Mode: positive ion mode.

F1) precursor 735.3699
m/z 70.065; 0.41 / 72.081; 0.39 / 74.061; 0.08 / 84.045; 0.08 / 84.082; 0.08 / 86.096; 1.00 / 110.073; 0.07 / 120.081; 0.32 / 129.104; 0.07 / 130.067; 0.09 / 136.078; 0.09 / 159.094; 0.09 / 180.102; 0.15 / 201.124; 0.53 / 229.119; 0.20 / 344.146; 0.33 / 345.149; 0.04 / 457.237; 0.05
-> Fragments with one fitting formula: 120.081 C8H10N+, 86.096 C5H12N+, 84.082 C5H10N+, 84.045 C4H6NO+, 74.061 C3H8NO+, 72.081 C4H10N+, 70.065 C4H8N+. Often a marker: 120.081 (phenylalanine immonium), 86.096 (leucine or isoleucine immonium), 70.065 (proline immonium); isomers are possible. Observed at 3.5 min.

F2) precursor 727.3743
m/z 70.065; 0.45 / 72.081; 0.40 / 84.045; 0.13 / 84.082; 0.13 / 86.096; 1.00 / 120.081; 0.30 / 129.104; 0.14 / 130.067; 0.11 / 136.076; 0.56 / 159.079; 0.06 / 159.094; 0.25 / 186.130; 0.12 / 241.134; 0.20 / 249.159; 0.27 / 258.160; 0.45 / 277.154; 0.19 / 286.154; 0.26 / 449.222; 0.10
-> Fragments with one fitting formula: 129.104 C6H13N2O+, 120.081 C8H10N+, 86.096 C5H12N+, 84.082 C5H10N+, 84.045 C4H6NO+, 72.081 C4H10N+, 70.065 C4H8N+. Often a marker: 120.081 (phenylalanine immonium), 86.096 (leucine or isoleucine immonium), 70.065 (proline immonium); isomers are possible. Observed at 3.6 min.

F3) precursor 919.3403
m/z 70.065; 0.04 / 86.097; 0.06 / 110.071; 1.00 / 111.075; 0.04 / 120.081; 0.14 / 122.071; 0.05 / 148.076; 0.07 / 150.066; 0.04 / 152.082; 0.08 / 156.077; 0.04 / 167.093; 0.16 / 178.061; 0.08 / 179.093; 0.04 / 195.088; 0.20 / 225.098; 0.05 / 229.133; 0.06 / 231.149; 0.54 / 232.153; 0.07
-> Fragments with one fitting formula: 120.081 C8H10N+, 86.097 C5H12N+. Observed at 3.6 min.

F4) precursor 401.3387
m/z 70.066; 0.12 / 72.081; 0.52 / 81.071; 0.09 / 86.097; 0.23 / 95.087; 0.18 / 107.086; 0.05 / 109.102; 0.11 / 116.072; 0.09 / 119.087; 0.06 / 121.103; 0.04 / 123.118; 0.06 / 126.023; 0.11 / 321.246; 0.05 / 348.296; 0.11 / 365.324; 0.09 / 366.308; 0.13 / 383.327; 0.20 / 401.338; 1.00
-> Losses from the precursor: H2O to 383.327. Tentative formulas, best first: C22H45N2O4+ 0.85. If right, neutral C22H44N2O4, [M+H]+. If C22H45N2O4+: fragments: 383.327 C22H43N2O3+, 123.118 C9H15+, 121.103 C9H13+, 119.087 C9H11+, 116.072 C5H10NO2+, 109.102 C8H13+, 107.086 C8H11+, 95.087 C7H11+, 86.097 C5H12N+, 81.071 C6H9+, 72.081 C4H10N+, 70.066 C4H8N+. Observed at 3.7 min.

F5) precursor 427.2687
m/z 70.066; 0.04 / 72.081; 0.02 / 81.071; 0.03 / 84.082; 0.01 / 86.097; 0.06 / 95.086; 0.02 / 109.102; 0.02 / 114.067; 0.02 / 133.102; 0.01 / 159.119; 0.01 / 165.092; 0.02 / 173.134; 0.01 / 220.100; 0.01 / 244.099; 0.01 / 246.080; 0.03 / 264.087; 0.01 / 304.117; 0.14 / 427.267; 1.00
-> Fragments with one fitting formula: 133.102 C10H13+, 109.102 C8H13+, 95.086 C7H11+, 86.097 C5H12N+, 84.082 C5H10N+, 81.071 C6H9+, 72.081 C4H10N+, 70.066 C4H8N+. Often a marker: 86.097 (leucine or isoleucine immonium), 70.066 (proline immonium); isomers are possible. Observed at 3.7 min.

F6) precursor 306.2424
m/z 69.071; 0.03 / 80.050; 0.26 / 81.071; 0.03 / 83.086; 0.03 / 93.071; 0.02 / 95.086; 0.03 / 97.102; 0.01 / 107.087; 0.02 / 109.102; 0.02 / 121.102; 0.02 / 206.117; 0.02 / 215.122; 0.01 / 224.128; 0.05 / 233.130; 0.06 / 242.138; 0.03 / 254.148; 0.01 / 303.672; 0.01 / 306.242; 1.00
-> Tentative composition C19H32NO2+. (p = 0.80). Observed at 3.8 min.
Fragment ions: 69.071: C5H9+; 80.050: C5H6N+; 81.071: C6H9+; 83.086: C6H11+; 93.071: C7H9+; 95.086: C7H11+; 107.087: C8H11+; 109.102: C8H13+; 121.102: C9H13+; 206.117: C12H16NO2+; 306.242: C19H32NO2+ (precursor)

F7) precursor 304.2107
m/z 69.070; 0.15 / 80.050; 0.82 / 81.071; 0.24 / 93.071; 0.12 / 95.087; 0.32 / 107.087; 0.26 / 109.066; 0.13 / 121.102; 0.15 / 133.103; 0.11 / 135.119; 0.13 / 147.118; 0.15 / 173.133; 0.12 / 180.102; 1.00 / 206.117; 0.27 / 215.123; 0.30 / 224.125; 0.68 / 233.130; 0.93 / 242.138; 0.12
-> Tentative composition C15H30NO5+. This ion alone may not settle the call. (p = 0.73). Observed at 3.9 min.
Fragment ions: 69.070: C5H9+; 80.050: C5H6N+; 81.071: C6H9+; 93.071: C7H9+; 95.087: C7H11+; 107.087: C8H11+; 109.066: C7H9O+; 121.102: C9H13+; 133.103: C10H13+; 147.118: C11H15+; 173.133: C13H17+; 206.117: C12H16NO2+ (loss of C3H14O3); 242.138: C12H20NO4+ (loss of C3H10O)

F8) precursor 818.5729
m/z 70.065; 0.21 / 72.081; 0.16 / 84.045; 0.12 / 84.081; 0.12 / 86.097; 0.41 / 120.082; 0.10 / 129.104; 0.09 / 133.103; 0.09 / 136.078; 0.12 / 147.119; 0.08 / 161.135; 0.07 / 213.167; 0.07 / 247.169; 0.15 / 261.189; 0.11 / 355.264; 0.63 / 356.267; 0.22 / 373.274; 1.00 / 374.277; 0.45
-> Fragments with one fitting formula: 86.097 C5H12N+, 84.081 C5H10N+, 84.045 C4H6NO+, 72.081 C4H10N+, 70.065 C4H8N+. Often a marker: 86.097 (leucine or isoleucine immonium), 70.065 (proline immonium); isomers are possible. Observed at 3.9 min.

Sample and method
Organism or sample type: Mus musculus
Acquired on: Q-Exactive
Preparation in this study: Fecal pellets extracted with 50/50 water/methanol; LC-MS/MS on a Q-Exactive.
Latitude and longitude as deposited: 32.84 N, 117.26 W
Extract: 50/50 water/methanol
Setting: In chamber
Cage: 1
Dose: 8 weeks
Time: collection 1
Material: feces
Genotype: LDLR knockout
Medium: high-fat diet
Treatment: intermittent hypoxia (IHH)
Dataset: Mouse Fecal Metabolites
Repository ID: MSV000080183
